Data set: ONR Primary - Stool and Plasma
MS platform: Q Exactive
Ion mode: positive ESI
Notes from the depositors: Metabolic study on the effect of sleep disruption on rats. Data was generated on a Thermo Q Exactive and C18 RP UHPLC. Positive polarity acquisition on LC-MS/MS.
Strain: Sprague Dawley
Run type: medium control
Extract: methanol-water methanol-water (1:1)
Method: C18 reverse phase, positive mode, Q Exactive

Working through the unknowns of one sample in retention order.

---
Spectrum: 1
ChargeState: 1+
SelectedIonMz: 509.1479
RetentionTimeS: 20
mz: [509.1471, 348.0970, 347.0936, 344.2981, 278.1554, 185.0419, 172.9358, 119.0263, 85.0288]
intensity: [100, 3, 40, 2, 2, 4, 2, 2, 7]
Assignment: Best ion formula, uncertain: C18H30NaO15+. This scan alone may not settle the call.

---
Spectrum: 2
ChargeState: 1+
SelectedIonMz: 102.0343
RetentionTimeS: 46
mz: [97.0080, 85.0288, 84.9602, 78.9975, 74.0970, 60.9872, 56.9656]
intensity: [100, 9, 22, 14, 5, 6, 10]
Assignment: No confident formula. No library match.

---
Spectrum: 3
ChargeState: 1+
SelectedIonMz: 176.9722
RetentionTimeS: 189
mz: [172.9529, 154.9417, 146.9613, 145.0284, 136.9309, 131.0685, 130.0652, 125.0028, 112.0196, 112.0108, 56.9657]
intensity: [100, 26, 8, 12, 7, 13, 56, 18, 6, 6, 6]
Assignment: Likely inorganic or metal-containing ion. Confidence 0.80.

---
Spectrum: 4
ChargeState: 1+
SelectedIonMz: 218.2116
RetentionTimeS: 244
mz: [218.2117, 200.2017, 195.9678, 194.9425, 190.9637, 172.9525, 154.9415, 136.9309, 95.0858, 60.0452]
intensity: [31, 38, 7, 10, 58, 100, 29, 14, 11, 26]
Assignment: Best ion formula, uncertain: C12H28NO2+. The call may need more than this one scan. Much of the strong signal is not assigned to this ion.

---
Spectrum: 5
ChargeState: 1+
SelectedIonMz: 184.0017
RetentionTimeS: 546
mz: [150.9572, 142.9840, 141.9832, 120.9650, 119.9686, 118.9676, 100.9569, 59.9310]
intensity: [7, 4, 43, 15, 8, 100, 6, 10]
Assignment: Likely inorganic or metal-containing ion. Confidence 0.80.
